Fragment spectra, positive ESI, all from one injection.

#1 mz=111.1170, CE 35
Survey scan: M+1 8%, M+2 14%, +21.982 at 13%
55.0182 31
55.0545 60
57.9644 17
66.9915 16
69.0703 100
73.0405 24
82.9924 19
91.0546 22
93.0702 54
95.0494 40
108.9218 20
Composition C8H15+; not identified further. tR 13.3 min.

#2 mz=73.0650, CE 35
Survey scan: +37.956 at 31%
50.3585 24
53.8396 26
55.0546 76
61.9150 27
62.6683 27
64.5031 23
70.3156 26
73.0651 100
Composition C4H9O+; not identified further. tR 13.3 min.

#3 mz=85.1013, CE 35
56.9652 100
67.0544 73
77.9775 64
Composition C6H13+; not identified further. Some main peaks are unassigned, so the spectrum may be mixed. The spectrum may be mixed. tR 13.3 min.

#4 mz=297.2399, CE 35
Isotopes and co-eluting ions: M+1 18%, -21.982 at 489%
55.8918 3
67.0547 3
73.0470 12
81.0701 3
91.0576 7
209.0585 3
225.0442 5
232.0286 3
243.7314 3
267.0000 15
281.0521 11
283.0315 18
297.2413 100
Composition C16H34NaO3+; not identified further. Another ion of the same compound would help confirm this. tR 13.3 min.

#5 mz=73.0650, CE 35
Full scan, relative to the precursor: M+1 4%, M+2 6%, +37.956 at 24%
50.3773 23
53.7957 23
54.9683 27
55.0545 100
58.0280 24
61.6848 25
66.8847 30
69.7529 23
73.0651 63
Likely formula C4H8O ([M+H]+, ion C4H9O+). tR 13.4 min.

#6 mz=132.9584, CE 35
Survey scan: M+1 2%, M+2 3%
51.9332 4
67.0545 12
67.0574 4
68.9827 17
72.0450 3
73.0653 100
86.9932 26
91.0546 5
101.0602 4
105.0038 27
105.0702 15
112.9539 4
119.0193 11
No confident match or formula. tR 13.4 min.

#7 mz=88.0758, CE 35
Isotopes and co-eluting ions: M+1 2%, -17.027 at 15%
50.9570 5
54.5565 4
55.2015 4
57.7591 4
59.2594 5
70.0656 39 C4H8N+
77.4777 5
80.4588 4
88.0762 100 C4H10NO+ precursor
Likely formula C4H9NO ([M+H]+, ion C4H10NO+). A better scan would help confirm this. Confidence 0.77. tR 13.4 min.
Structure candidates for C4H9NO [M+H]+, most likely first: 2-(1-Aziridinyl)ethanol, OCCN1CC1: 0.24; 2-aminobut-3-en-2-ol, C=CC(C)(N)O: 0.05; 1-(methylamino)cyclopropan-1-ol, CNC1(O)CC1: 0.05; something else: 0.66

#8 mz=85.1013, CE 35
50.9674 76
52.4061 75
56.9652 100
Best ion formula, uncertain: C6H13+. A better scan would help confirm this. Some main peaks are unassigned, so the spectrum may be mixed. The spectrum may be mixed. tR 13.4 min.

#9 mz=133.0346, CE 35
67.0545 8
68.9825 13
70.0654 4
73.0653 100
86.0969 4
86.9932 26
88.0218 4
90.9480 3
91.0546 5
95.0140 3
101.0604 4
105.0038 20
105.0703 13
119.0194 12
Likely magnesium adduct ion: MgC3H9O4+. Confidence 0.97. The spectrum may be mixed. tR 13.5 min.

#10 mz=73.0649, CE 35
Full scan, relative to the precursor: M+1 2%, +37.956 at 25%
55.0546 100 C4H7+
63.6224 19
65.2805 20
68.0862 18
69.6389 26
73.0651 71 C4H9O+ precursor
Likely formula C4H8O ([M+H]+, ion C4H9O+). Confidence 0.85. tR 13.5 min.
Structure candidates for C4H8O [M+H]+, most likely first: 2-methylpropanal, CC(C)C=O: 0.11; Butanone, CCC(C)=O: 0.11; Butanal, CCCC=O: 0.09; Cyclobutanol, OC1CCC1: 0.05; Tetrahydrofuran, C1CCOC1: 0.04; something else: 0.60

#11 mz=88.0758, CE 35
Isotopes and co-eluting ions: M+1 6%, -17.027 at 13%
53.9809 4
56.7637 4
59.4642 4
59.7806 5
70.0657 33 C4H8N+
74.2798 4
81.2374 5
88.0762 100 C4H10NO+ precursor
Likely formula C4H9NO ([M+H]+, ion C4H10NO+). A better scan would help confirm this. Confidence 0.91. tR 13.5 min.

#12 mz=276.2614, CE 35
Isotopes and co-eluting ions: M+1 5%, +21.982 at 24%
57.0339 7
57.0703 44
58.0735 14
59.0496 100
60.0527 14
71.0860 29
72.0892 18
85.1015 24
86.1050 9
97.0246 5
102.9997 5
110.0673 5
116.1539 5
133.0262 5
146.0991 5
Likely formula C16H34O3 ([M+H]+, ion C16H35O3+). What was isolated is the M+1 isotope of that ion. Confidence 0.92. tR 13.5 min.

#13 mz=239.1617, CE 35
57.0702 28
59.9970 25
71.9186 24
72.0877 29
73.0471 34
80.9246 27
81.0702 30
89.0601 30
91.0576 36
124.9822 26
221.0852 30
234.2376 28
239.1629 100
Likely siloxane background ion. A better scan would help confirm this. Confidence 0.93. The spectrum may be mixed. tR 13.5 min.

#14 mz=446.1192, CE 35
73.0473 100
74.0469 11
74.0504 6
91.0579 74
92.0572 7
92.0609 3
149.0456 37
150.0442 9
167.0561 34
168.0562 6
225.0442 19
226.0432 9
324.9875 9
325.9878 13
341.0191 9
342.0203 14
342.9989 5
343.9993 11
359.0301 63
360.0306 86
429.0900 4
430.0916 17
Likely siloxane background ion. Confidence 0.95. tR 13.5 min.

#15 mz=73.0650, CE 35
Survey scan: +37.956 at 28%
55.0545 100 C4H7+
59.8982 22
64.4400 22
70.4764 24
73.0652 68 C4H9O+ precursor
Composition C4H9O+; not identified further. A better scan would help confirm this. Confidence 0.97. tR 13.6 min.
Structure candidates for C4H8O [M+H]+, most likely first: 2-methylpropanal, CC(C)C=O: 0.13; Butanone, CCC(C)=O: 0.07; Butanal, CCCC=O: 0.04; something else: 0.76

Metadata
Sample origin: Vibrio cholerae
Instrument: Thermo Fusion Orbitrap
Study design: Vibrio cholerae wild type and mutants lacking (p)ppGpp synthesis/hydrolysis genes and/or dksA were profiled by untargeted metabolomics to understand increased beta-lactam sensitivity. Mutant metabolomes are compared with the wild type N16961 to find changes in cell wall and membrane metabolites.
Material: bacterial cells
Method: rp pos
Genotype: wild type
Strain: N16961 background
This injection: sample source: Bacterial origin
Title: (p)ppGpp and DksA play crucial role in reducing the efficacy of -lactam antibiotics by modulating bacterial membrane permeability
